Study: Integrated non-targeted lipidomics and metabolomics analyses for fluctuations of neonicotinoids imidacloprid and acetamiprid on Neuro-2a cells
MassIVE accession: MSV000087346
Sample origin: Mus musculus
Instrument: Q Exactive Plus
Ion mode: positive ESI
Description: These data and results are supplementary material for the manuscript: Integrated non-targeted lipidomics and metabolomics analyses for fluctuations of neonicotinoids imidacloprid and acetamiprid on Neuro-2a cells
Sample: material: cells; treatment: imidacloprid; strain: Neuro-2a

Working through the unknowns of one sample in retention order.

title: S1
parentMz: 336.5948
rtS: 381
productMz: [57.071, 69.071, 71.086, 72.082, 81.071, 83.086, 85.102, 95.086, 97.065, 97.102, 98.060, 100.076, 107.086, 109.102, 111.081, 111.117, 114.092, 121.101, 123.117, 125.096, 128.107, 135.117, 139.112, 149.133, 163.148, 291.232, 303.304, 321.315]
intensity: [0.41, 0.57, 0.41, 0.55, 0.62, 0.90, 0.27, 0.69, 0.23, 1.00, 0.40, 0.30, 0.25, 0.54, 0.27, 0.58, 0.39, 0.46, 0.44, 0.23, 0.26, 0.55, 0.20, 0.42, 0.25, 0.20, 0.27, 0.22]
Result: Fragments with one fitting formula: 135.117 C10H15+, 121.101 C9H13+, 114.092 C6H12NO+, 111.117 C8H15+, 111.081 C7H11O+, 109.102 C8H13+, 107.086 C8H11+, 100.076 C5H10NO+, 98.060 C5H8NO+, 97.102 C7H13+, 97.065 C6H9O+, 95.086 C7H11+, 85.102 C6H13+, 83.086 C6H11+, 81.071 C6H9+, 72.082 C4H10N+, 71.086 C5H11+, 69.071 C5H9+, 57.071 C4H9+.

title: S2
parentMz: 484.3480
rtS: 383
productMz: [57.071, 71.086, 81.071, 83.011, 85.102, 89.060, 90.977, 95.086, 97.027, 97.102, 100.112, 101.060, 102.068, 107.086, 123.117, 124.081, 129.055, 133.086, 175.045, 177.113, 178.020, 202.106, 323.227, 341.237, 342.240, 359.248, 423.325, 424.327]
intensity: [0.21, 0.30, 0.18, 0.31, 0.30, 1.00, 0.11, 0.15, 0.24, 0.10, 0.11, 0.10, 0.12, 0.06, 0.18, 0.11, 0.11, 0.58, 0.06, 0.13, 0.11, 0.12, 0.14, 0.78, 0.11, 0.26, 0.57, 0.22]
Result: C29H48NaO4+; most likely C29H48O4 as [M+Na]+. No structure assigned. What was isolated is the M+1 isotope of that ion. (p = 0.77)

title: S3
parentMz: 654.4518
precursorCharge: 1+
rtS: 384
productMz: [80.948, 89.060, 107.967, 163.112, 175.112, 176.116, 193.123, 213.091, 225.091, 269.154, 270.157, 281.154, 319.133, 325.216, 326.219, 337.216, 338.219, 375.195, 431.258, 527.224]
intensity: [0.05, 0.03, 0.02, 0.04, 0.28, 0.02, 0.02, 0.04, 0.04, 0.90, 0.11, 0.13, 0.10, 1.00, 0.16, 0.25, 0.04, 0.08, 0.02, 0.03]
ann: [null, null, null, null, "C12H15O+", null, null, null, "C15H13O2+", "C18H21O2+", null, "C19H21O2+", "C21H19O3+", "C22H29O2+", null, "C23H29O2+", null, "C25H27O3+", null, null]
Result: C43H60NO4+; most likely C43H56O4 as [M+NH4]+. No structure assigned. (p = 0.78).
Structure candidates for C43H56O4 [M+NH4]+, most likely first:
  CC(C)(C)c1ccc(O)c(Cc2cc(C(C)(C)C)cc(Cc3cc(C(C)(C)C)cc(Cc4cc(C(C)(C)C)ccc4O)c3O)c2O)c1 0.28
  CC(C)(C)c1cc(Cc2ccc(O)c(C(C)(C)C)c2)c(O)c(Cc2cc(C(C)(C)C)cc(Cc3ccc(O)c(C(C)(C)C)c3)c2O)c1 0.06
  CC(C)(C)c1cc(C(c2ccc(O)c(C(C)(C)C)c2)C(C)(c2ccc(O)c(C(C)(C)C)c2)c2ccc(O)c(C(C)(C)C)c2)ccc1O 0.04
  something else 0.62

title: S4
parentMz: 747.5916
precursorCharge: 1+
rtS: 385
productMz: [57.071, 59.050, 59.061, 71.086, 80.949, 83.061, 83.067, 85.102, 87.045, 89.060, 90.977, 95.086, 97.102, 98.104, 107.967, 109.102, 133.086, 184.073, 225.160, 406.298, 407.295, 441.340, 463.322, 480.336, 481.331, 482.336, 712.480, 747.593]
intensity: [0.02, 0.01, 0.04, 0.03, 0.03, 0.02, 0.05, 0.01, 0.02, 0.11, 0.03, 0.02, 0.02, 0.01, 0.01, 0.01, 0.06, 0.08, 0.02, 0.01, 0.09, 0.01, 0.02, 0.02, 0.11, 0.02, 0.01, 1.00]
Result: Fragments with one fitting formula: 109.102 C8H13+, 97.102 C7H13+, 95.086 C7H11+, 89.060 C4H9O2+, 87.045 C4H7O2+, 85.102 C6H13+, 83.061 C4H7N2+, 71.086 C5H11+, 59.061 C2H7N2+, 59.050 C3H7O+, 57.071 C4H9+. Often a marker: 89.060 (polyethylene glycol unit); isomers are possible.

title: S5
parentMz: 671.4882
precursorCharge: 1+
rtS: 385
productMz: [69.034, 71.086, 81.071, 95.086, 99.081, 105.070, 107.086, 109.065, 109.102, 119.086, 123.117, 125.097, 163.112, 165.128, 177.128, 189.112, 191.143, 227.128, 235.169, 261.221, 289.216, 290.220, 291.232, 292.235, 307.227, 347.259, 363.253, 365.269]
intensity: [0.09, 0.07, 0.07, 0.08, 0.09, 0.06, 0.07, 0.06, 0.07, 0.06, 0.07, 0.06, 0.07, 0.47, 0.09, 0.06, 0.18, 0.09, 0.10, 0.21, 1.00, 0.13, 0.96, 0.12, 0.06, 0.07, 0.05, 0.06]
ann: ["C4H5O+", "C5H11+", "C6H9+", "C7H11+", "C6H11O+", "C8H9+", "C8H11+", "C7H9O+", "C8H13+", "C9H11+", null, "C8H13O+", "C11H15O+", "C11H17O+", "C12H17O+", "C9H17O4+", "C13H19O+", "C12H19O4+", "C15H23O2+", "C18H29O+", "C19H29O2+", null, "C19H31O2+", null, "C19H31O3+", "C22H35O3+", "C22H35O4+", "C22H37O4+"]
Result: C41H67O7+; most likely C41H66O7 as [M+H]+. No structure assigned. (p = 0.90)

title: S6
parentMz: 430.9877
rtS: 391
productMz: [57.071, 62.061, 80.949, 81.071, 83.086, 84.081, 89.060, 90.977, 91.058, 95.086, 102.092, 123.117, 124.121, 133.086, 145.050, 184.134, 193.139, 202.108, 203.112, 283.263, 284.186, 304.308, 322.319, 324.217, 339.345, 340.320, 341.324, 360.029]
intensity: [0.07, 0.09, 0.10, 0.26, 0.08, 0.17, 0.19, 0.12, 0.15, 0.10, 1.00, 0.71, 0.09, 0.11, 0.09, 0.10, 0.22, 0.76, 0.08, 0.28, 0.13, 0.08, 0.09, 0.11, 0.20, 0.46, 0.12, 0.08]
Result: Fragments with one fitting formula: 102.092 C5H12NO+, 95.086 C7H11+, 89.060 C4H9O2+, 84.081 C5H10N+, 83.086 C6H11+, 81.071 C6H9+, 62.061 C2H8NO+, 57.071 C4H9+. Often a marker: 89.060 (polyethylene glycol unit), 84.081 (lysine or pipecolate immonium); isomers are possible.

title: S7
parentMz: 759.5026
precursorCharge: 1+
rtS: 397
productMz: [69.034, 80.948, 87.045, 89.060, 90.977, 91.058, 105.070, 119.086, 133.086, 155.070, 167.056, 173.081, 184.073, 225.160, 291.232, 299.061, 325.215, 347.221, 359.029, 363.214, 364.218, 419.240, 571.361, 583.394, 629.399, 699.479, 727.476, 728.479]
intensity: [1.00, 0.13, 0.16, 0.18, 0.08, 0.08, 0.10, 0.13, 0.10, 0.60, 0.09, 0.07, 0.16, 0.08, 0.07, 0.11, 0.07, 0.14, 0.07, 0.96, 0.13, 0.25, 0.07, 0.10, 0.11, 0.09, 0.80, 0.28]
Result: Fragments with one fitting formula: 119.086 C9H11+, 105.070 C8H9+, 89.060 C4H9O2+, 87.045 C4H7O2+, 69.034 C4H5O+. Often a marker: 89.060 (polyethylene glycol unit); isomers are possible.

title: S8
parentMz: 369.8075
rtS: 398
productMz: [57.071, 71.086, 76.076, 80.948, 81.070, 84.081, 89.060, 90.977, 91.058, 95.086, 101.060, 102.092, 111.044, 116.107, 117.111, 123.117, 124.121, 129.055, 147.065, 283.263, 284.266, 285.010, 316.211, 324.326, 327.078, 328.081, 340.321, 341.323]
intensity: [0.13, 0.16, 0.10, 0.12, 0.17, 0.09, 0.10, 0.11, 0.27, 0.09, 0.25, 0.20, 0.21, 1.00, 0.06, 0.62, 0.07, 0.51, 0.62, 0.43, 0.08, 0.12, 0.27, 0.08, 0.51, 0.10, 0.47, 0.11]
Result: Fragments with one fitting formula: 116.107 C6H14NO+, 111.044 C6H7O2+, 102.092 C5H12NO+, 101.060 C5H9O2+, 95.086 C7H11+, 89.060 C4H9O2+, 84.081 C5H10N+, 81.070 C6H9+, 76.076 C3H10NO+, 71.086 C5H11+, 57.071 C4H9+.
